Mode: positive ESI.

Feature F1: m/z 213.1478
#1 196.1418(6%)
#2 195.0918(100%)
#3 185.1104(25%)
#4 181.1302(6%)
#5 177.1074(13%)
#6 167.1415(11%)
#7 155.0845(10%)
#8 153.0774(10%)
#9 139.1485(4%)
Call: Ion formula probably C12H21O3+. Much of the strong signal is not assigned to this ion. Eluted at 5.3 min.

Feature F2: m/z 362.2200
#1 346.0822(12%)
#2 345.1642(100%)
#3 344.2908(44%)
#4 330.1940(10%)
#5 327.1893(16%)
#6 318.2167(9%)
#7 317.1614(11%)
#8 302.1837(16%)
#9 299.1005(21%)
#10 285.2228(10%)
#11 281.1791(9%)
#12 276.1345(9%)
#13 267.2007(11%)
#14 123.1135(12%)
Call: Mass differences fit CH4O to 330.1940, C2H7N to 317.1614. Eluted at 2.1 min.

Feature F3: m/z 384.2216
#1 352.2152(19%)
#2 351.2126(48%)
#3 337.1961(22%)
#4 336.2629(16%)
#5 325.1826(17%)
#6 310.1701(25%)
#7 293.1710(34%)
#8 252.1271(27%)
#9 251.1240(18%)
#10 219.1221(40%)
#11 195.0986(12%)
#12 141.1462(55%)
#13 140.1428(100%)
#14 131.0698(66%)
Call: Fragments with one fitting formula: 140.1428 C9H18N+. Eluted at 4.5 min.

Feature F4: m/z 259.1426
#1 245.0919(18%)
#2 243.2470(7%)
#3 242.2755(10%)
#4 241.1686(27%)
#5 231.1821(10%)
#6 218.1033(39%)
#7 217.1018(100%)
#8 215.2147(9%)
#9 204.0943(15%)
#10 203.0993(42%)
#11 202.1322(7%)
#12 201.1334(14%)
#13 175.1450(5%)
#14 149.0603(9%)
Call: Ion formula probably C15H19N2O2+. This scan alone may not settle the call. Eluted at 8.2 min.

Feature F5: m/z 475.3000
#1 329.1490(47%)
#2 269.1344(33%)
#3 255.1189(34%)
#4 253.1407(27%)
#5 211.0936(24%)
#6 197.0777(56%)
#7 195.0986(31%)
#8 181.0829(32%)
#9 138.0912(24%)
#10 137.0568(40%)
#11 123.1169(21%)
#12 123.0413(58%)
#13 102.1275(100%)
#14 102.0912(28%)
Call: Fragments with one fitting formula: 123.1169 C9H15+, 102.1275 C6H16N+. Eluted at 5.8 min.

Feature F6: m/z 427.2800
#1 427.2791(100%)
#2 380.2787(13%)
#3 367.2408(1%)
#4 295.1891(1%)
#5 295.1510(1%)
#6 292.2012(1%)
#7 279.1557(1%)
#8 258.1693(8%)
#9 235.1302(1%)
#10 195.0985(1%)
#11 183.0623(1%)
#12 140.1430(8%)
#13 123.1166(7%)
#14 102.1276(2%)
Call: Fragments with one fitting formula: 140.1430 C9H18N+, 123.1166 C9H15+, 102.1276 C6H16N+. Eluted at 6.7 min.

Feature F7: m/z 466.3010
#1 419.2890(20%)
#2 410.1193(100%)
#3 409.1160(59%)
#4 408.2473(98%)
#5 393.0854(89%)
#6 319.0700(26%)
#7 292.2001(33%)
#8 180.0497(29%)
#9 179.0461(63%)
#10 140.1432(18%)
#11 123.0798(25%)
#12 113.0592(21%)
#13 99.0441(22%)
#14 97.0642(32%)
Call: Fragments with one fitting formula: 140.1432 C9H18N+, 99.0441 C5H7O2+. Eluted at 6.2 min.

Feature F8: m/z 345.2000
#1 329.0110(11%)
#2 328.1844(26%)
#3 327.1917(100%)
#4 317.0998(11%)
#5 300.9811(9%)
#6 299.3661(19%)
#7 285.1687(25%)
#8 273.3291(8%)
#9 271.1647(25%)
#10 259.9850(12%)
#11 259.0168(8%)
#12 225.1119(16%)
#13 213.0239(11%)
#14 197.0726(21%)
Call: Candidate ion formulas, none certain: C16H29N2O6+, score 0.73. Top candidate: [M+H]+ of C16H28N2O6. If C16H29N2O6+: fragments: 327.1917 C16H27N2O5+, 285.1687 C15H25O5+, 271.1647 C13H23N2O4+, 225.1119 C12H17O4+. Eluted at 0.8 min.

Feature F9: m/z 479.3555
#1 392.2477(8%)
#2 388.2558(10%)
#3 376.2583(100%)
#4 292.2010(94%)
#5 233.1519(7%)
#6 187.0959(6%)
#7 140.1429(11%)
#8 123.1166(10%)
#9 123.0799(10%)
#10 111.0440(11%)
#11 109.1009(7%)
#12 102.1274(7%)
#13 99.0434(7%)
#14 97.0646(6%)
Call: Fragments with one fitting formula: 140.1429 C9H18N+, 123.1166 C9H15+, 109.1009 C8H13+, 102.1274 C6H16N+. Eluted at 6.5 min.

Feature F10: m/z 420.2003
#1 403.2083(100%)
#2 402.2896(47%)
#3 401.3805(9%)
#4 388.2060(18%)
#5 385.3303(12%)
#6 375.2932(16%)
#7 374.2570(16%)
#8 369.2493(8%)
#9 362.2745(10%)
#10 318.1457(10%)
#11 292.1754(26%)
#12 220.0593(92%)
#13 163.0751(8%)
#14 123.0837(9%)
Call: Ion formula probably C22H30NO7+. Much of the strong signal is not assigned to this ion. Eluted at 7.0 min.

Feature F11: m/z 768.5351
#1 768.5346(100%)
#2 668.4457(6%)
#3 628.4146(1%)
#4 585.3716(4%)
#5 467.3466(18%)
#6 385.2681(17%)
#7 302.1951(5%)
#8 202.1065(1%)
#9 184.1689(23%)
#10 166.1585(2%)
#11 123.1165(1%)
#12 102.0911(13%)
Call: Fragments with one fitting formula: 166.1585 C11H20N+, 123.1165 C9H15+. Eluted at 11.0 min.

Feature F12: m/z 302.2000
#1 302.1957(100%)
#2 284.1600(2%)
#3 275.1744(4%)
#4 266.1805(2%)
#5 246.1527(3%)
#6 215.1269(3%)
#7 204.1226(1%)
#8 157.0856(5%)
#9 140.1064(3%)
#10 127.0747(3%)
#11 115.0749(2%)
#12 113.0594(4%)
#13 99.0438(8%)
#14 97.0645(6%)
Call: Mass differences fit 2 H2O to 266.1805. Eluted at 6.0 min.

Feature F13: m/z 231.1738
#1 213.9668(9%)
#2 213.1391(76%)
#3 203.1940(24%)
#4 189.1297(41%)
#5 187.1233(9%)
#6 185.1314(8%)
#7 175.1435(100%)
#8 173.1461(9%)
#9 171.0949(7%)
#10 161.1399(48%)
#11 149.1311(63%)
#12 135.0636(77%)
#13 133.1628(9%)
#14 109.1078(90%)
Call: Composition C16H23O+; not identified further. This scan alone may not settle the call. Much of the strong signal is not assigned to this ion. Eluted at 11.3 min.

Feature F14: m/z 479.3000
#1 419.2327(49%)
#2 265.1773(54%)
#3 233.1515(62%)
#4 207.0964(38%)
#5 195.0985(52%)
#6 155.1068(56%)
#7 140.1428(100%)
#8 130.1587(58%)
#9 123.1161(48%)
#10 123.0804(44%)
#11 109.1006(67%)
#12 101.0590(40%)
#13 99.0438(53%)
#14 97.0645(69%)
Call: Fragments with one fitting formula: 155.1068 C9H15O2+, 140.1428 C9H18N+, 130.1587 C8H20N+, 123.1161 C9H15+, 123.0804 C8H11O+, 109.1006 C8H13+. Eluted at 5.2 min.

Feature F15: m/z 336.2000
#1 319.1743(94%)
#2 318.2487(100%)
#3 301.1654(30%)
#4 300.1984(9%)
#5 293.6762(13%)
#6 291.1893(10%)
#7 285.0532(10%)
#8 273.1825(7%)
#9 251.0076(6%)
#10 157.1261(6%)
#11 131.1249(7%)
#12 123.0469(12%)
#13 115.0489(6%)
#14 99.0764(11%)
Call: Mass differences fit NH3 to 319.1743. Fragments with one fitting formula: 115.0489 C4H7N2O2+. Eluted at 0.7 min.

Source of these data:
Organism or sample type: Homo sapiens
Mass spectrometer: LTQ Orbitrap Velos
Study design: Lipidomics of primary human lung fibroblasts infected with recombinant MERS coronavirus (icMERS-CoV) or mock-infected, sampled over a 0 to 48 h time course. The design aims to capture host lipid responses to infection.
This injection: time: 36 h; material: primary lung fibroblasts; treatment: mock infection (control); method: lipidomics LC-MS/MS, HSST3 column, positive mode
Dataset: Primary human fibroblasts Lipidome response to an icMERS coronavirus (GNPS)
